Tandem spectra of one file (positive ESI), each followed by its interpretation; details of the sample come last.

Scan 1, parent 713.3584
{119.0880, 673} (C6H15S+)
{120.0506, 747}
{137.0956, 1730} (C9H13O+)
{152.1042, 638}
{163.0741, 598}
{165.0900, 3621} (C10H13O2+)
{166.0868, 1196} (C9H12NO2+)
{168.0979, 638} (C4H14N3O4+)
{174.0996, 655}
{180.0995, 644}
{188.0527, 638} (C11H10NS+)
{209.1291, 2466} (C11H17N2O2+)
{227.1376, 1488} (C11H19N2O3+)
{228.1468, 621}
{234.1493, 6060} (C14H20NO2+)
{235.1520, 862}
{248.1271, 609} (C14H18NO3+)
{262.1438, 4231} (C15H20NO3+)
{263.1471, 655}
{291.1713, 673} (C16H23N2O3+)
{391.2240, 1293}
{423.2289, 3315}
{424.2318, 1265}
{488.2781, 770}
{524.2804, 667}
{635.3389, 1339}
{645.3214, 2288} (C34H49N2O8S+)
{646.3309, 3035}
{647.3336, 1109}
{649.3585, 10000}
{650.3618, 3132}
{651.3630, 1218}
{699.3414, 1770} (C36H51N4O8S+)
{710.3273, 1609}
{711.3176, 885}
{713.3583, 2598} (C37H53N4O8S+ (precursor))
Assignment: Tentative composition C37H53N4O8S+. Estimated probability 0.59. Retention time: 3.2 min.

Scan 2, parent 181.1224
{91.0539, 149} (C7H7+)
{93.0704, 234} (C7H9+)
{95.0877, 207}
{105.0703, 256} (C8H9+)
{106.0722, 102}
{106.0954, 97}
{107.0851, 1022} (C8H11+)
{108.0886, 164}
{111.0831, 94}
{117.0677, 154}
{119.0850, 293} (C9H11+)
{120.0557, 87}
{120.0892, 189}
{121.0646, 208} (C8H9O+)
{121.1017, 732} (C9H13+)
{122.1088, 87}
{123.0822, 209}
{125.0589, 166} (C7H9O2+)
{129.0666, 87}
{130.0771, 231} (C10H10+•)
{135.1166, 1672} (C10H15+)
{136.1211, 222}
{137.0940, 156}
{139.0758, 542} (C8H11O2+)
{145.1012, 598} (C11H13+)
{148.0834, 157}
{153.1267, 169} (C10H17O+)
{161.9511, 94}
{163.0136, 91}
{163.1126, 1786} (C11H15O+)
{164.1133, 281}
{181.1224, 10000} (C11H17O2+ (precursor))
Assignment: [M+H]+ of C11H16O2, probably Dihydroactinidiolide, CC1(C)CCCC2(C)OC(=O)C=C12. Class: Benzofurans. Estimated probability 0.81. Retention time: 3.2 min.
Ranked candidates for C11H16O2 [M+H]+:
Dihydroactinidiolide, CC1(C)CCCC2(C)OC(=O)C=C12: 0.81
other: 0.19

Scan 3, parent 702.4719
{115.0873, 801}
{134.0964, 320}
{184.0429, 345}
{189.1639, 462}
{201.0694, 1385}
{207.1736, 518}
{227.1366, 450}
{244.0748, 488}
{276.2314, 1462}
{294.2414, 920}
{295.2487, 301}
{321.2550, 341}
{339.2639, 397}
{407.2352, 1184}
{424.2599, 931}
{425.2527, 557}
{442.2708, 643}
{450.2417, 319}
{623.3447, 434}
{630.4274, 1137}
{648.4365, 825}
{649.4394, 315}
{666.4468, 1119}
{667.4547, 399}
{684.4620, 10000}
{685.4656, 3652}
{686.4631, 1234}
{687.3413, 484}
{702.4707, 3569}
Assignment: Mass differences fit H2O to 684.4620, 2 H2O to 666.4468. Low-mass fragments fit 115.0873 C5H11N2O+. Candidate ion formulas, none certain: C36H68N3O8S+ (score 0.17, explains 85%); C39H64N3O8+ (score 0.13, explains 80%). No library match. Retention time: 3.3 min.

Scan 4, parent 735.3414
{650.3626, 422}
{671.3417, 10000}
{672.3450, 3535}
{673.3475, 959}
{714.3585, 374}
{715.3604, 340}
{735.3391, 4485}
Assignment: Likely formula C37H52N4O8S ([M+Na]+, ion C37H52N4NaO8S+). This ion alone may not settle the call. Estimated probability 0.85. Retention time: 3.3 min.

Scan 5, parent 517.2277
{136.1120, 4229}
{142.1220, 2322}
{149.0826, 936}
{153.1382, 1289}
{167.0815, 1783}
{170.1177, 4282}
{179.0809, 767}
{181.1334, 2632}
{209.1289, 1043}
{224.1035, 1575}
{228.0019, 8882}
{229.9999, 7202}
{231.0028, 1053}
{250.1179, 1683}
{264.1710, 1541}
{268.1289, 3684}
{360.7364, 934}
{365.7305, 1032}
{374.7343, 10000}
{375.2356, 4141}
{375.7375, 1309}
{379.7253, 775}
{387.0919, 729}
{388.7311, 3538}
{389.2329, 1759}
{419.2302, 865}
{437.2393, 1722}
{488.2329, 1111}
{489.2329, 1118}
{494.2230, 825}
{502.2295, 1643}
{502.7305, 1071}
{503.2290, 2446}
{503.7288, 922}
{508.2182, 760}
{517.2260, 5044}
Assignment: Mass differences fit CO to 489.2329. Low-mass fragments fit 153.1382 C9H17N2+, 136.1120 C9H14N+. No confident formula. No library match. Retention time: 3.4 min.

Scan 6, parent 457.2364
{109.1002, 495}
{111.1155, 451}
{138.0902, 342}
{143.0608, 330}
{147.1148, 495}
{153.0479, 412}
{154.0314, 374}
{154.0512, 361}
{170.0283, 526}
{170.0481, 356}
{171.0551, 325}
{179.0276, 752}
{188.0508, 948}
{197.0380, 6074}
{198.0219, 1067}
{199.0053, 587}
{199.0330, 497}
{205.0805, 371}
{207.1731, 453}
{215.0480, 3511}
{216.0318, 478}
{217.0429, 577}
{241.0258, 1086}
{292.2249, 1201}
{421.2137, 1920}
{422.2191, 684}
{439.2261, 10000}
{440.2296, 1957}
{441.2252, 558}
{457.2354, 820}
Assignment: Mass differences fit H2O to 439.2261, 2 H2O to 421.2137. No confident formula. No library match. Retention time: 3.4 min.

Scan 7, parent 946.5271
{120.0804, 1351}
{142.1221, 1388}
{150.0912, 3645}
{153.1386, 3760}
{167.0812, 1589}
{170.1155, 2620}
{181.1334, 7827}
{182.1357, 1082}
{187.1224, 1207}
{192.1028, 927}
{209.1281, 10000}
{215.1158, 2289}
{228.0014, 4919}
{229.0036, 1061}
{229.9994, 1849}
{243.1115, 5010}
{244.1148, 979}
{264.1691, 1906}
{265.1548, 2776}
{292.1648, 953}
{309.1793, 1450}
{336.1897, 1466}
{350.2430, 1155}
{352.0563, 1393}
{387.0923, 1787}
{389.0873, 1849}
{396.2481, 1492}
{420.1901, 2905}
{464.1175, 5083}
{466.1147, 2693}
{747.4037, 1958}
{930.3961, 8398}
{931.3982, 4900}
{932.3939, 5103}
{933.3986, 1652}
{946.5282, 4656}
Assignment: Low-mass fragments fit 153.1386 C9H17N2+, 120.0804 C8H10N+. No confident formula. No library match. Retention time: 3.5 min.

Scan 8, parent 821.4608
{154.1249, 73}
{496.2733, 51}
{503.3146, 51}
{549.2864, 67}
{550.2866, 69}
{561.3638, 90}
{581.3145, 159}
{582.3141, 66}
{583.3188, 67}
{803.4530, 126} (C42H64N6NaO6S+)
{804.4504, 98}
{821.4615, 10000} (C42H66N6NaO7S+ (precursor))
Assignment: Likely formula C42H66N6O7S ([M+Na]+, ion C42H66N6NaO7S+). This ion alone may not settle the call. Estimated probability 0.80. Retention time: 3.6 min.

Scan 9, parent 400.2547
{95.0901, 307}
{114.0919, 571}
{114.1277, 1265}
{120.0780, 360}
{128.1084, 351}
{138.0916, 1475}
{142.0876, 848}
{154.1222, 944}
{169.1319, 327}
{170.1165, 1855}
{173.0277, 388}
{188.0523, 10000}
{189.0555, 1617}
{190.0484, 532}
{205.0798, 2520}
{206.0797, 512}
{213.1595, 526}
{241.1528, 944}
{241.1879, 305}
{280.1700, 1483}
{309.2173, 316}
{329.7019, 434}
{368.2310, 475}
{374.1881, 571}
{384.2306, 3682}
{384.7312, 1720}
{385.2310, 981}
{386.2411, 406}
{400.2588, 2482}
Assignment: Low-mass fragments fit 138.0916 C8H12NO+, 114.1277 C7H16N+, 114.0919 C6H12NO+. No confident formula. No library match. Retention time: 3.6 min.

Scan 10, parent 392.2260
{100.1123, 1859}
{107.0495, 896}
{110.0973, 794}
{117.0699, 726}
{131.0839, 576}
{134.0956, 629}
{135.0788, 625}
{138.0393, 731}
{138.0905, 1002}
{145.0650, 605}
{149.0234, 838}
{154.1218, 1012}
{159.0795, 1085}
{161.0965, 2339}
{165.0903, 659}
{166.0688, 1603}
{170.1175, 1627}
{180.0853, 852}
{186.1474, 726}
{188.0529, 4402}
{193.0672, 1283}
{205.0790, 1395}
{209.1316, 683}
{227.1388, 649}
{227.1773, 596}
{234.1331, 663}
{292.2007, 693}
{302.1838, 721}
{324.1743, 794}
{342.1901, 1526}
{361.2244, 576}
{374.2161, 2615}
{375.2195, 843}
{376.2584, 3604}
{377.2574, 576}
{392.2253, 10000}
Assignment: Mass differences fit H2O to 374.2161. Low-mass fragments fit 134.0956 C9H12N+, 117.0699 C9H9+, 110.0973 C7H12N+, 107.0495 C7H7O+, 100.1123 C6H14N+. No confident formula. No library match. Retention time: 3.7 min.

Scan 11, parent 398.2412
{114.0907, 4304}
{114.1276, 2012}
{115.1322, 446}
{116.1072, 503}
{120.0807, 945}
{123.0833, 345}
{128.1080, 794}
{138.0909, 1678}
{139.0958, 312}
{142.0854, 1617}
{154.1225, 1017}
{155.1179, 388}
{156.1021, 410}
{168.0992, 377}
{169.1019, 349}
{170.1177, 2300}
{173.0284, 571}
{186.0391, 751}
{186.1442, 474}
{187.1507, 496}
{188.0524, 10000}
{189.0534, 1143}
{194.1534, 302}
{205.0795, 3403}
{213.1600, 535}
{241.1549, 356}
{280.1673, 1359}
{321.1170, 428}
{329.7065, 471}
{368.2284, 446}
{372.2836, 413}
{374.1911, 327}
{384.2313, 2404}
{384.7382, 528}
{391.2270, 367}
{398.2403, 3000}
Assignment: Tentative composition C21H33N3NaO3+. This ion alone may not settle the call. Retention time: 3.7 min.

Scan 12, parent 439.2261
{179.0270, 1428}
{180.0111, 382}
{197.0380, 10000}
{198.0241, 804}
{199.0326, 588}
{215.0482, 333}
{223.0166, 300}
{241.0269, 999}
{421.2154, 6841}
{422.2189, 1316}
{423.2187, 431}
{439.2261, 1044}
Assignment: Mass differences fit H2O to 421.2154. Candidate ion formulas, none certain: C22H35N2O5S+ (score 0.36, explains 82%). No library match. Retention time: 3.7 min.

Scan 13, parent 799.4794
{114.0915, 1011} (C6H12NO+)
{123.0811, 519} (C8H11O+)
{128.1044, 1040}
{138.0905, 746} (C8H12NO+)
{142.0853, 1465} (C7H12NO2+)
{154.1227, 2920} (C9H16NO+)
{156.0977, 594}
{170.1159, 1069}
{186.1484, 2399} (C10H20NO2+)
{188.0527, 6807} (C11H10NS+)
{189.0541, 904}
{190.0458, 594} (C5H8N3O5+)
{205.0790, 4099} (C11H13N2S+)
{206.0822, 1586}
{223.1454, 1481} (C12H19N2O2+)
{237.1582, 759}
{260.1643, 1393} (C16H22NO2+)
{292.1906, 1907} (C17H26NO3+)
{293.1939, 618}
{356.1746, 709}
{357.1980, 709}
{374.1903, 717}
{464.2350, 1738}
{465.2408, 588}
{496.2606, 2590}
{497.2646, 1203}
{545.3156, 572}
{559.3284, 4612}
{560.3331, 1270}
{561.3395, 663}
{767.4540, 3379} (C41H63N6O6S+)
{768.4528, 1262}
{769.4553, 615}
{781.4703, 634} (C42H65N6O6S+)
{796.4759, 602}
{799.4783, 10000} (C42H67N6O7S+ (precursor))
Assignment: Likely formula C42H66N6O7S ([M+H]+, ion C42H67N6O7S+). Estimated probability 0.86. Retention time: 3.8 min.

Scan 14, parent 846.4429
{107.0863, 610} (C8H11+)
{119.0856, 4531} (C9H11+)
{120.0890, 847}
{121.0927, 404}
{135.0802, 3149} (C9H11O+)
{147.0647, 789} (C6H11O4+)
{154.1219, 347}
{186.1494, 339}
{205.0780, 412}
{281.1398, 843} (C15H21O5+)
{415.2123, 10000} (C24H31O6+)
{415.2897, 309}
{416.2148, 2384}
{417.2183, 961}
{430.1997, 446} (C27H28NO4+)
{432.2390, 3193} (C24H34NO6+)
{433.2440, 896}
{434.2573, 355}
{437.1925, 4531} (C33H25O+)
{438.1918, 481} (C25H28NO6+)
{496.2575, 359}
{552.2037, 381}
{559.3358, 359}
{751.4733, 347}
{821.4543, 565}
Assignment: Tentative composition C48H64NO12+. This ion alone may not settle the call. Estimated probability 0.69. Retention time: 3.9 min.

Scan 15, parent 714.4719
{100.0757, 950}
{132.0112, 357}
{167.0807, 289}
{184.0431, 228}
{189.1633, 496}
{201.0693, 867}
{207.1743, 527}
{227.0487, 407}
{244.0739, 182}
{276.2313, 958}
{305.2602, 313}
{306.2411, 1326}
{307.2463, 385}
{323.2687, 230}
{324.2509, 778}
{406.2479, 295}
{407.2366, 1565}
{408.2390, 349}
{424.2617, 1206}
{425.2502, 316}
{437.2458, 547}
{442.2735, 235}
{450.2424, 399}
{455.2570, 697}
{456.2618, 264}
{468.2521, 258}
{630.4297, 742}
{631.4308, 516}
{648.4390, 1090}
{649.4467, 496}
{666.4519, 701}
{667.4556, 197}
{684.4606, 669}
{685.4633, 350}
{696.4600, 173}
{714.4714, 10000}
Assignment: Mass differences fit H2O to 696.4600, CH2O to 684.4606. No confident formula. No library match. Retention time: 3.9 min.

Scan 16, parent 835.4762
{154.1236, 179} (C9H16NO+)
{182.1211, 59}
{188.0521, 195}
{205.0790, 103}
{206.0767, 51} (C6H12N3O5+)
{237.1601, 344}
{253.1894, 110}
{260.1603, 51}
{281.1848, 58}
{292.1920, 81}
{466.1800, 60}
{496.2580, 107}
{549.2825, 120}
{575.3858, 75}
{581.3145, 472}
{582.3145, 170}
{680.3752, 75}
{690.3602, 51}
{807.4811, 76} (C42H68N6NaO6S+)
{817.4637, 157} (C43H66N6NaO6S+)
{818.4630, 113}
{819.4736, 50}
{835.4760, 10000} (C43H68N6NaO7S+ (precursor))
Assignment: Likely formula C43H68N6O7S ([M+Na]+, ion C43H68N6NaO7S+). This ion alone may not settle the call. Estimated probability 0.89. Retention time: 3.9 min.

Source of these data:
Source: Cyanobacteria
MS platform: maXis
Project: Cyanobacteria Plate 32 33 34
Accession: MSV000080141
